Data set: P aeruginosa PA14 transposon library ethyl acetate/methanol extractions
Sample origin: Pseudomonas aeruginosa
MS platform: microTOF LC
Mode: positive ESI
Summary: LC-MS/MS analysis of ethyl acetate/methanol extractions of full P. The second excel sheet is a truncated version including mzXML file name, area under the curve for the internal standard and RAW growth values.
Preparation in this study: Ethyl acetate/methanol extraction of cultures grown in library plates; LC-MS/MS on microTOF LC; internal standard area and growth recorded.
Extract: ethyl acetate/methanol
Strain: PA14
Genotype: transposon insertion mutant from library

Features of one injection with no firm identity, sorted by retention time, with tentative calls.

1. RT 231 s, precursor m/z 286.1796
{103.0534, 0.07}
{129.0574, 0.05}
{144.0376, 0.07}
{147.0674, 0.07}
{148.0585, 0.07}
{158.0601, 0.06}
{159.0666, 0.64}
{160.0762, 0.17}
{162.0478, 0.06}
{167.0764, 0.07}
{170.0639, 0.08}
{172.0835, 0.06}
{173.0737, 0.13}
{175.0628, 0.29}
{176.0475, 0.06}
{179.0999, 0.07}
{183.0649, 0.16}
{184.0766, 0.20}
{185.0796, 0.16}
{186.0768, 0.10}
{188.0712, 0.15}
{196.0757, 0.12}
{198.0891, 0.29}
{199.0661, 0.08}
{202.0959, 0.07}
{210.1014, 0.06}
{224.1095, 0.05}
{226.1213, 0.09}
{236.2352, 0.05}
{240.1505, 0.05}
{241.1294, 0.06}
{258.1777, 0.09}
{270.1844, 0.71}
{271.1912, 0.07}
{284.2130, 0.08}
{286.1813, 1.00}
Tentative composition C18H24NO2+. Confidence 0.52.
Annotated peaks: m/z 286.1813 C18H24NO2+ (precursor); m/z 226.1213 C15H16NO+ (loss of C3H8O); m/z 224.1095 C15H14NO+ (loss of C3H10O); m/z 198.0891 C13H12NO+ (loss of C5H12O); m/z 188.0712 C11H10NO2+ (loss of C7H14); m/z 184.0766 C12H10NO+; m/z 160.0762 C10H10NO+; m/z 158.0601 C10H8NO+; m/z 103.0534 C8H7+
Candidates for C18H23NO2 [M+H]+, with the chance of each: 1-hydroxy-2-(non-1-en-1-yl)quinolin-4-one, CCCCCCCC=Cc1cc(=O)c2ccccc2n1O 0.07; CC12CCC3c4cc(N)c(O)cc4CCC3C1CCC2=O 0.03; not listed 0.90

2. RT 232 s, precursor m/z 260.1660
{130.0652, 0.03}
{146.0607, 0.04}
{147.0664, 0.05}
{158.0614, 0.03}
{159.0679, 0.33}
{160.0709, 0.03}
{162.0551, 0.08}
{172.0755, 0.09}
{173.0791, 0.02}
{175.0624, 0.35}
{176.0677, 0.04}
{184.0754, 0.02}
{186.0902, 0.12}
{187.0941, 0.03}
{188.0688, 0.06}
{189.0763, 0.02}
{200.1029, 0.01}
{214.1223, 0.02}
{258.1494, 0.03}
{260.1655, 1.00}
Likely calcium adduct ion: CaC15H26N+. Confidence 0.70.

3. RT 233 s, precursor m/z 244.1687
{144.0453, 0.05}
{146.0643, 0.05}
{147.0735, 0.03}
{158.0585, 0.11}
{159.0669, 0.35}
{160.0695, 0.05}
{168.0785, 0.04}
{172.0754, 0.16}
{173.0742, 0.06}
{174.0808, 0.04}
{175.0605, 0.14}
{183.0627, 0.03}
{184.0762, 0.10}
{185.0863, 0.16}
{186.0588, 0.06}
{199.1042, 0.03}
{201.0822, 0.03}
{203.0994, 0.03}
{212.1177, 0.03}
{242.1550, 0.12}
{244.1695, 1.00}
C16H21NO, seen as [M+H]+; assigned to HHQ, CCCCCCCc1cc(=O)c2ccccc2[nH]1.

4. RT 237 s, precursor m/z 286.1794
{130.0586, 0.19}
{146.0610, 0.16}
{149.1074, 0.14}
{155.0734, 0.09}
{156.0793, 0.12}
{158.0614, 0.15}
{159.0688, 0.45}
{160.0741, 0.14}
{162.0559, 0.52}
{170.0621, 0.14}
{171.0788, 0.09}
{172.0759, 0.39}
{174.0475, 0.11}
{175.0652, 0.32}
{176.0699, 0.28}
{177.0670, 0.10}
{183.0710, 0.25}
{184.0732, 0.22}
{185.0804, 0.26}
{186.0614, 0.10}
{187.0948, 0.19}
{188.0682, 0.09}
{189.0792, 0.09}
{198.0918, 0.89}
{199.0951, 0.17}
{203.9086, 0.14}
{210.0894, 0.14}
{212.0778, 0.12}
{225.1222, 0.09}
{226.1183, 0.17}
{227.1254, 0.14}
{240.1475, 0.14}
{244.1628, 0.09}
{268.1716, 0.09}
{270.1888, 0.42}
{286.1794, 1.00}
Likely formula C18H23NO2 ([M+H]+, ion C18H24NO2+).

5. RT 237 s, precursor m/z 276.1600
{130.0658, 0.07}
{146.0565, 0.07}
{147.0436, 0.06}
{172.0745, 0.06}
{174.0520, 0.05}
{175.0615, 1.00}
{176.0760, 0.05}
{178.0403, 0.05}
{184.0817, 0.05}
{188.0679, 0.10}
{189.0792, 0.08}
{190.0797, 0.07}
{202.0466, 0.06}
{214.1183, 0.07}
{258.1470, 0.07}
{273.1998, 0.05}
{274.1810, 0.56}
Likely formula C16H21NO3 ([M+H]+, ion C16H22NO3+). Confidence 0.72.
Annotated peaks: m/z 258.1470 C16H20NO2+ (loss of H2O); m/z 172.0745 C11H10NO+; m/z 147.0436 C9H7O2+; m/z 130.0658 C9H8N+
Candidates for C16H21NO3 [M+H]+, with the chance of each: 3-hydroxy-2-(7-hydroxyheptyl)-1H-quinolin-4-one, OCCCCCCCc1nc2ccccc2c(O)c1O (in silico) 0.08; 3-hydroxy-2-(1-hydroxyheptyl)-1H-quinolin-4-one, CCCCCCC(O)c1[nH]c2ccccc2c(=O)c1O 0.03; CCCC(O)CCCc1nc2ccccc2c(O)c1O (in silico) 0.03; not listed 0.86

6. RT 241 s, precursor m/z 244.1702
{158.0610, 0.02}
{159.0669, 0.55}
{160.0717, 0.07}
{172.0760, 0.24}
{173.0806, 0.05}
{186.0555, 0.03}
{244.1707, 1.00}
Likely formula C16H21NO ([M+H]+, ion C16H22NO+). A better scan would help confirm this. Confidence 0.77.
Annotated peaks: m/z 244.1707 C16H22NO+ (precursor); m/z 172.0760 C11H10NO+ (loss of C5H12); m/z 158.0610 C10H8NO+ (loss of C6H14)

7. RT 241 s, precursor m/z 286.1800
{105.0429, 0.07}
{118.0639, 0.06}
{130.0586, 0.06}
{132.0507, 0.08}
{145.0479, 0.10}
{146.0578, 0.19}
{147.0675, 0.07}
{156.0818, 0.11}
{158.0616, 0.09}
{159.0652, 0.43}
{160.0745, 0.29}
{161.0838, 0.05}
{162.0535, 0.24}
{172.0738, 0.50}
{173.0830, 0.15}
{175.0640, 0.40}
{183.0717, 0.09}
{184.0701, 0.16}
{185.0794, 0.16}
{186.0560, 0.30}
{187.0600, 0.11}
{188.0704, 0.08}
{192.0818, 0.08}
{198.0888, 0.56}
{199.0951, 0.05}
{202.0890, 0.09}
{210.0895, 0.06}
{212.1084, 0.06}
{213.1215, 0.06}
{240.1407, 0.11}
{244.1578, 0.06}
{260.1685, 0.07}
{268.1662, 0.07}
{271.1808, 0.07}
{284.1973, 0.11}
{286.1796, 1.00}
Composition C18H24NO2+; not identified further.

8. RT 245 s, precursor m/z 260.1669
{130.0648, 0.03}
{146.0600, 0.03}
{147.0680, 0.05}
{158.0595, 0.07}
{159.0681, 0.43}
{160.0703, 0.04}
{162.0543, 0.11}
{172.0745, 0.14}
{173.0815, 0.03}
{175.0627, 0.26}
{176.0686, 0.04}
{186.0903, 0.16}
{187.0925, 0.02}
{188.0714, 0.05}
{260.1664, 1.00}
Likely calcium adduct ion: CaC15H26N+. Confidence 0.70.

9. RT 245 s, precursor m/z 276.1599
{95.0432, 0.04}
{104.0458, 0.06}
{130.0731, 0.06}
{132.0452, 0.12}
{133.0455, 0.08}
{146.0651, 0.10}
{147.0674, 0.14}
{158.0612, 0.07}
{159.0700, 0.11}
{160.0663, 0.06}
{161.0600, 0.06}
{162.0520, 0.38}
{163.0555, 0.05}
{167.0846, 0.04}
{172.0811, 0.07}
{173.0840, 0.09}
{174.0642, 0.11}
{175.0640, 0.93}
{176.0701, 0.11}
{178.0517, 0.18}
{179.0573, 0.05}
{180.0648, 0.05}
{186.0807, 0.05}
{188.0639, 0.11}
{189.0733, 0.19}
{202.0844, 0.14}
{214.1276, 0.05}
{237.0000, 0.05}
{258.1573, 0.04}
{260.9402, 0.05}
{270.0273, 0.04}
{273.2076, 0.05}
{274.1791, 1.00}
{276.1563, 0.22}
Tentative composition C16H22NO3+.

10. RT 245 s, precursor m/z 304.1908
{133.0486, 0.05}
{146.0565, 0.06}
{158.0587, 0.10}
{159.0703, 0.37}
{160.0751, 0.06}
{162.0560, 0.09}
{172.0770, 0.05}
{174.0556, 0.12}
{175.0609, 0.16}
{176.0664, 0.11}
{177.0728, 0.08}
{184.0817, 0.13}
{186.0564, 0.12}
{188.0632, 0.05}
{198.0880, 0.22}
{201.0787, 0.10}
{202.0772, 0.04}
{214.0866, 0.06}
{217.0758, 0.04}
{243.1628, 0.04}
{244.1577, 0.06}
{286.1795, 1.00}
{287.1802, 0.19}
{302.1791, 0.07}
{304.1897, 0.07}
Tentative composition C18H26NO3+. A better scan would help confirm this. Confidence 0.70.
Annotated peaks: m/z 304.1897 C18H26NO3+ (precursor); m/z 286.1795 C18H24NO2+ (loss of H2O); m/z 174.0556 C10H8NO2+; m/z 172.0770 C11H10NO+; m/z 162.0560 C9H8NO2+; m/z 158.0587 C10H8NO+

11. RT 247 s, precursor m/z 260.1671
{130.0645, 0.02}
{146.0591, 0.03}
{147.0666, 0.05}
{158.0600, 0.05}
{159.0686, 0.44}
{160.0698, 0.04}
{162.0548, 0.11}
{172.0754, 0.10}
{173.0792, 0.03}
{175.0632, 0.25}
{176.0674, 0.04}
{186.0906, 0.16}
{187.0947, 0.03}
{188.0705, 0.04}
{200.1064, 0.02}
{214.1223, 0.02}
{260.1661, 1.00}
Likely calcium adduct ion: CaC15H26N+. Confidence 0.70.

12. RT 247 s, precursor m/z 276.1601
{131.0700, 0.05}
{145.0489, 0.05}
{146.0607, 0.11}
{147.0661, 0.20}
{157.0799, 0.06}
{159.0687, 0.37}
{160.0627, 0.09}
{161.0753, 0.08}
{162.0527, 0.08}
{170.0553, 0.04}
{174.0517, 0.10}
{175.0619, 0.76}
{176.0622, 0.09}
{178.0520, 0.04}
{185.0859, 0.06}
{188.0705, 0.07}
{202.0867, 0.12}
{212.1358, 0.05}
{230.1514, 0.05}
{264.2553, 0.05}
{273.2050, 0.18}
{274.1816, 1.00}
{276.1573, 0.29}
Likely formula C16H21NO3 ([M+H]+, ion C16H22NO3+). A better scan would help confirm this. Confidence 0.81.
Annotated peaks: m/z 276.1573 C16H22NO3+ (precursor); m/z 230.1514 C15H20NO+ (loss of CH2O2); m/z 202.0867 C12H12NO2+ (loss of C4H10O); m/z 188.0705 C11H10NO2+ (loss of C5H12O); m/z 178.0520 C9H8NO3+ (loss of C7H14); m/z 146.0607 C9H8NO+; m/z 131.0700 C6H11O3+
Candidates, with the chance of each: 2-heptyl-1,3-dihydroxyquinolin-4-one, CCCCCCCc1c(O)c(=O)c2ccccc2n1O as [M+H]+ 0.11; 1-hydroxy-2-(7-hydroxyheptyl)quinolin-1-ium-4-ol, OCCCCCCCc1cc(O)c2ccccc2[n+]1O as [M+H]+ 0.09; 3-hydroxy-2-(7-hydroxyheptyl)-1H-quinolin-4-one, OCCCCCCCc1nc2ccccc2c(O)c1O as [M+H]+ (in silico) 0.09; not listed 0.71

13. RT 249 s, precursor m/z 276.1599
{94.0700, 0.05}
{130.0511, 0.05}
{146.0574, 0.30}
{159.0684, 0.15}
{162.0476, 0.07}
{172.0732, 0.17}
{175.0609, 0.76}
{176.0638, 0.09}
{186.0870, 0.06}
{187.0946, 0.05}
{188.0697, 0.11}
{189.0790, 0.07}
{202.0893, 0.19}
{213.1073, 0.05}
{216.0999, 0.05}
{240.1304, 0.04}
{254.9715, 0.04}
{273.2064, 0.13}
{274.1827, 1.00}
Likely formula C16H21NO3 ([M+H]+, ion C16H22NO3+). Much of the strong signal is not assigned to this ion.

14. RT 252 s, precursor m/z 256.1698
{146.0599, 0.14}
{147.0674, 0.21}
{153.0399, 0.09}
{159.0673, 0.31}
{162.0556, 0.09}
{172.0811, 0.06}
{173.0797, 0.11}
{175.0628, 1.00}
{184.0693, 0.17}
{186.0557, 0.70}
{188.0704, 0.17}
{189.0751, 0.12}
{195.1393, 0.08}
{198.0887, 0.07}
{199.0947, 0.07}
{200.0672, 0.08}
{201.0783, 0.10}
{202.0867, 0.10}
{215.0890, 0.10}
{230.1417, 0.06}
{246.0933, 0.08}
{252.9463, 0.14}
Tentative composition C17H22NO+. May be an in-source fragment. Much of the strong signal is not assigned to this ion.

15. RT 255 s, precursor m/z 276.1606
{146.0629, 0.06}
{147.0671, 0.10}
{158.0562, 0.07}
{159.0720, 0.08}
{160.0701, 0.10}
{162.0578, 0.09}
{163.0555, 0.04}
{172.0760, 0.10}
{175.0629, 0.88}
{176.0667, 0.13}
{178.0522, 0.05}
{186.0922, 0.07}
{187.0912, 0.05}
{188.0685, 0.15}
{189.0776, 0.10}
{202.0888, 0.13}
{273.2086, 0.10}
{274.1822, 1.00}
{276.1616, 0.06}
Composition C16H22NO3+; not identified further. A better scan would help confirm this.

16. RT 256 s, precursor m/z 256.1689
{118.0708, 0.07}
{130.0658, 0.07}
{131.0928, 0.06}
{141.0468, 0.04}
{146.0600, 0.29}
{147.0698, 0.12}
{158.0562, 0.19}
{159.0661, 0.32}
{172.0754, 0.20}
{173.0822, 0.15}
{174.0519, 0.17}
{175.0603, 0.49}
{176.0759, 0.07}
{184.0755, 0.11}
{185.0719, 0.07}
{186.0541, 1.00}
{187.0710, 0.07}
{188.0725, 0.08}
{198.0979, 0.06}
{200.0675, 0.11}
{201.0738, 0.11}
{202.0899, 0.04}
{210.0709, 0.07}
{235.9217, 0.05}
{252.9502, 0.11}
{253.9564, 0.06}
Likely calcium adduct ion: CaC13H28O2+. May be an in-source fragment. Confidence 0.89.
